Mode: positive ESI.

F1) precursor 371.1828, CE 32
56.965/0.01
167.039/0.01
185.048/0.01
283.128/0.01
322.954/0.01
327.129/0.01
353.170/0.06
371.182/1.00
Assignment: Ion formula probably C20H28NaO5+. A better scan would help confirm this. Retention 10.7 min.

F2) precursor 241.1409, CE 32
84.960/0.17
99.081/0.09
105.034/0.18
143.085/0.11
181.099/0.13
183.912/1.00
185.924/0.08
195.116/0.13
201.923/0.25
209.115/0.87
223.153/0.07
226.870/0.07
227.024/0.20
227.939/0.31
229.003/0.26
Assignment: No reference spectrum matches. Formula: undetermined. Losses from the precursor: CH4O to 209.115. Retention 10.7 min.

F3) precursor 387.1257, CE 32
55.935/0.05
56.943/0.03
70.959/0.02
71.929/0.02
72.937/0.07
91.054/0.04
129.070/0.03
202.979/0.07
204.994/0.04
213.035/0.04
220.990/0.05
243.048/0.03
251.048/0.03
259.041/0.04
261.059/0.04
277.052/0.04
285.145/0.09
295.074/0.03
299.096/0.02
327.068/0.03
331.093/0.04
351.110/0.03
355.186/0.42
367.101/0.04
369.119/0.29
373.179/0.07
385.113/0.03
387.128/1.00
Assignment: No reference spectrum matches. Formula: undetermined. Fragments with one fitting formula: 129.070 C10H9+, 91.054 C7H7+. Retention 10.7 min.

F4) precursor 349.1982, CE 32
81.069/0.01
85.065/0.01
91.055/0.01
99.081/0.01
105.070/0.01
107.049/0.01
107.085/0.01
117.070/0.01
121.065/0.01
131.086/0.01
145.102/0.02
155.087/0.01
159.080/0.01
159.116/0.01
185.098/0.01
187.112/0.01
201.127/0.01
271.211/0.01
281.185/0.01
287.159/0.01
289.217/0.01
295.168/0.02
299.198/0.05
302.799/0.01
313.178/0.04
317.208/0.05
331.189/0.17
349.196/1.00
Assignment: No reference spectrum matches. Formula: undetermined. Losses from the precursor: H2O to 331.189, 2 H2O to 313.178. Fragments with one fitting formula: 145.102 C11H13+, 131.086 C10H11+, 121.065 C8H9O+, 117.070 C9H9+, 107.085 C8H11+, 105.070 C8H9+, 99.081 C6H11O+, 91.055 C7H7+, 85.065 C5H9O+. Retention 10.7 min.

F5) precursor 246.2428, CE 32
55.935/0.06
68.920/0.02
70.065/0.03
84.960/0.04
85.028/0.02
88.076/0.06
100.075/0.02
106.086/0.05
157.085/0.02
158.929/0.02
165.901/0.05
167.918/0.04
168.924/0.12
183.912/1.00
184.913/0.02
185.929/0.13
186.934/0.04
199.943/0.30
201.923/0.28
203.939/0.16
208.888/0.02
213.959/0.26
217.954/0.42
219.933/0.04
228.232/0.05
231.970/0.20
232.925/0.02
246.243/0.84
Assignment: Ion formula probably C14H32NO2+. Some main peaks are unassigned, so the spectrum may be mixed. The spectrum may be mixed. Retention 10.7 min.

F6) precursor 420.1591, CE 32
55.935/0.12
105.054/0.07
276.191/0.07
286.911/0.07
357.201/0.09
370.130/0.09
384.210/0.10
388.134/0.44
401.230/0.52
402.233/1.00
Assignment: Reads as iron adduct ion (FeC18H35NO4Cl+). A better scan would help confirm this. Confidence 0.78. The spectrum may be mixed. Retention 10.7 min.

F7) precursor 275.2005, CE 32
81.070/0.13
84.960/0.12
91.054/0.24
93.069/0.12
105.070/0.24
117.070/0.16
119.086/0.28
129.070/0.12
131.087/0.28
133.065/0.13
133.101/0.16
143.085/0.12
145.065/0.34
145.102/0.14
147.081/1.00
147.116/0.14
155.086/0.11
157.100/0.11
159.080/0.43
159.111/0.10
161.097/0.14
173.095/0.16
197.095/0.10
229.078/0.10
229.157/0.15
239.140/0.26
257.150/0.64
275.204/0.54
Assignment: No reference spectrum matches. Formula: undetermined. Fragments with one fitting formula: 145.102 C11H13+, 143.085 C11H11+, 133.101 C10H13+, 129.070 C10H9+, 119.086 C9H11+, 117.070 C9H9+, 105.070 C8H9+, 93.069 C7H9+, 91.054 C7H7+, 81.070 C6H9+. The spectrum may be mixed. Retention 10.7 min.

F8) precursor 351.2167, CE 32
79.054/0.10 "C6H7+"
81.070/0.12 "C6H9+"
83.049/0.10 "C5H7O+"
93.070/0.15 "C7H9+"
95.085/0.13 "C7H11+"
99.081/0.10 "C6H11O+"
105.070/0.11 "C8H9+"
117.069/0.11 "C9H9+"
131.086/0.18 "C10H11+"
145.102/0.19
171.113/0.10
185.096/0.12 "C13H13O+"
199.114/0.12
202.873/0.32
217.119/0.11
218.869/0.50
219.872/0.12
220.884/0.23
257.154/0.13 "C17H21O2+ loss of C3H10O3"
279.179/0.12
287.200/0.14 "C19H27O2+ loss of CH2O2 + H2O"
297.184/0.35 "C20H25O2+ loss of 3 H2O"
304.939/0.29
315.196/0.69 "C20H27O3+ loss of 2 H2O"
322.947/0.33
333.205/0.60 "C20H29O4+ loss of H2O"
336.933/0.15
351.216/1.00 "C20H31O5+ (precursor)"
Assignment: Ion C20H31O5+, likely [M+H]+ of C20H30O5; structure open. Confidence 0.76. Retention 10.7 min.
Candidates for C20H30O5 [M+H]+, with the chance of each: 12% 19-hydroxy-PGB2, CC(O)CCCC(O)C=CC1=C(CC=CCCCC(=O)O)C(=O)CC1 | 88% something else

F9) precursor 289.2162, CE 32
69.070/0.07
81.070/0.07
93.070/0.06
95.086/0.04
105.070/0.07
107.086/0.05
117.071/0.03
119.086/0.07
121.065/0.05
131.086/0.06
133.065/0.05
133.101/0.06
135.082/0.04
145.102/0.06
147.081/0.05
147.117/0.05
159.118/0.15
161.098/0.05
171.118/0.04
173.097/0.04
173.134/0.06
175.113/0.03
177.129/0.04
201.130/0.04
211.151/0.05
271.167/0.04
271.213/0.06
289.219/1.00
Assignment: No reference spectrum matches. Formula: undetermined. Fragments with one fitting formula: 147.117 C11H15+, 145.102 C11H13+, 133.101 C10H13+, 131.086 C10H11+, 121.065 C8H9O+, 119.086 C9H11+, 107.086 C8H11+, 105.070 C8H9+, 95.086 C7H11+, 93.070 C7H9+, 81.070 C6H9+, 69.070 C5H9+. Retention 10.8 min.

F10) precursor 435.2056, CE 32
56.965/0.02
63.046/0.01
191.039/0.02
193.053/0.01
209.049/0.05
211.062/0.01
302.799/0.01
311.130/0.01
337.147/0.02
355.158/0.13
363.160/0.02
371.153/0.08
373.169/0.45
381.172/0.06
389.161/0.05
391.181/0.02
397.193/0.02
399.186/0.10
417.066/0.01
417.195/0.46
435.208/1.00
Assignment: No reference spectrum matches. Tentative formulas, best first: C21H31N4O4S+ (score 0.10, explains 78%). Losses from the precursor: H2O to 417.195, 2 H2O to 399.186. Retention 10.7 min.

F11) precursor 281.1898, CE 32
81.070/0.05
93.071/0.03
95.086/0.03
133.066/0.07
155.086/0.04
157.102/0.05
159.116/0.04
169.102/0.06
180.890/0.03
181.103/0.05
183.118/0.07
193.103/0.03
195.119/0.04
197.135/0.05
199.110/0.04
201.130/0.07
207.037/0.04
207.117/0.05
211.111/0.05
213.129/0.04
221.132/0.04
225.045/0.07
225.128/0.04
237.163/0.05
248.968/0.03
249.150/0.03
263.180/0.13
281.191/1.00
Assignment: Ion formula probably C20H25O+. Retention 10.7 min.

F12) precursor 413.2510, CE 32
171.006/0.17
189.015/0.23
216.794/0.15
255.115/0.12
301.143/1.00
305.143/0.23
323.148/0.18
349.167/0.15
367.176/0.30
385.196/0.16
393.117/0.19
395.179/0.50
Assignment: Ion formula probably C20H38NaO7+. Another ion of the same compound would help confirm this. Retention 10.7 min.

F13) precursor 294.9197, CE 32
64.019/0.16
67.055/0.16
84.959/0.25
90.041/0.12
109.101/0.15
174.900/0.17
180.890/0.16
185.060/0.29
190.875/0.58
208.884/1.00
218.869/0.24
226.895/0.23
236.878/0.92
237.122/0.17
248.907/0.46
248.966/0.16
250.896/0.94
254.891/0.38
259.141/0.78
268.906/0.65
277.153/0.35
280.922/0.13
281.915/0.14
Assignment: Likely inorganic or metal-containing ion. Confidence 0.80. The spectrum may be mixed. Retention 10.7 min.

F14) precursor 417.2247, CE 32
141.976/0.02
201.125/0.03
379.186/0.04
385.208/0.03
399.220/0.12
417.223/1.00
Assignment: Ion formula probably C22H34NaO6+. Retention 10.7 min.

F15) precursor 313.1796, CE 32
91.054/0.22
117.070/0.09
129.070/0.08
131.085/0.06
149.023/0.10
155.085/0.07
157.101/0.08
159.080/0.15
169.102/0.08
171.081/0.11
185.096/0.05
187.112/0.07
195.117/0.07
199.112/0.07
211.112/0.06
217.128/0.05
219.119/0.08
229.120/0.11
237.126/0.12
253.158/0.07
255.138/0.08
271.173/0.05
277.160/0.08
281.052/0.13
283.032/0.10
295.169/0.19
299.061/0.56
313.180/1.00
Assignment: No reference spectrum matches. Formula: undetermined. Losses from the precursor: H2O to 295.169, 2 H2O to 277.160, C2H4O2 to 253.158. Fragments with one fitting formula: 169.102 C13H13+, 157.101 C12H13+, 129.070 C10H9+, 117.070 C9H9+, 91.054 C7H7+. Retention 10.7 min.

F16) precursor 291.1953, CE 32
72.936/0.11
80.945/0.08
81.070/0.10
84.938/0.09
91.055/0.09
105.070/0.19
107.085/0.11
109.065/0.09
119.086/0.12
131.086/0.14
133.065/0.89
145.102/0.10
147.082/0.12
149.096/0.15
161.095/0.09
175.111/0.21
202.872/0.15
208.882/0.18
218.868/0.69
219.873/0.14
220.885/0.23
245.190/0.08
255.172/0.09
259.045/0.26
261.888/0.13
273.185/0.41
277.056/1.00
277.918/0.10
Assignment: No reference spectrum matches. Formula: undetermined. Losses from the precursor: H2O to 273.185. Fragments with one fitting formula: 131.086 C10H11+, 109.065 C7H9O+, 105.070 C8H9+, 91.055 C7H7+, 81.070 C6H9+. Retention 10.8 min.

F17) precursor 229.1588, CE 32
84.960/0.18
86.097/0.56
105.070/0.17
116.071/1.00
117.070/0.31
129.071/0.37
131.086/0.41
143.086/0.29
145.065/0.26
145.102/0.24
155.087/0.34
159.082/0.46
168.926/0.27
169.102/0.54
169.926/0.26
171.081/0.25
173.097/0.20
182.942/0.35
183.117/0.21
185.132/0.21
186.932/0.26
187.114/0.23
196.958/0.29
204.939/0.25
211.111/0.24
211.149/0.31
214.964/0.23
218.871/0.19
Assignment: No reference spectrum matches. Formula: undetermined. Losses from the precursor: H2O to 211.149. Fragments with one fitting formula: 143.086 C11H11+, 131.086 C10H11+, 117.070 C9H9+, 105.070 C8H9+. The spectrum may be mixed. Retention 10.7 min.

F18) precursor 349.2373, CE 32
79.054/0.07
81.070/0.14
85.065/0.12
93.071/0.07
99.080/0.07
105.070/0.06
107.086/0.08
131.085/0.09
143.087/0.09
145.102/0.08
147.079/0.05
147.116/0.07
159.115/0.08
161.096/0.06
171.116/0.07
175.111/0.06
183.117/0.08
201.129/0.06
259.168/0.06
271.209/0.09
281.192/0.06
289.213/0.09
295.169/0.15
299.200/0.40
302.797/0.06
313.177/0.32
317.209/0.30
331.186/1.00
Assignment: Ion formula C21H33O4+; adduct and structure open. A better scan would help confirm this. The spectrum may be mixed. Retention 10.7 min.

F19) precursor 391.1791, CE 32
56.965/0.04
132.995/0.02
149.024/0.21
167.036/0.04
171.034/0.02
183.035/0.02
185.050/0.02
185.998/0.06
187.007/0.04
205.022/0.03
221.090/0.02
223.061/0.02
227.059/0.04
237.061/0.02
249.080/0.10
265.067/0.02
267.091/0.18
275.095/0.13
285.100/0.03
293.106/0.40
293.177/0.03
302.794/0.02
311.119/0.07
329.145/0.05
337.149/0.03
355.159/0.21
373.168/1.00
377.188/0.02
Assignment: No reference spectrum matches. Formula: undetermined. Losses from the precursor: H2O to 373.168, 2 H2O to 355.159. Retention 10.7 min.

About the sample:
Organism: Homo sapiens
MS platform: Thermo Q Exactive HF-X Orbitrap
Run details: material: seminal plasma; birth outcome: Live birth; clinical group: normal semen quality; seminal quality: NSQ; chromatography: Reversed phase; Acquity UPLC HSS T3 C18 (100 x 2.1mm, 1.8um)
Title: Sperm Environmental Epigenetics and Development Study (SEEDS)
Accession: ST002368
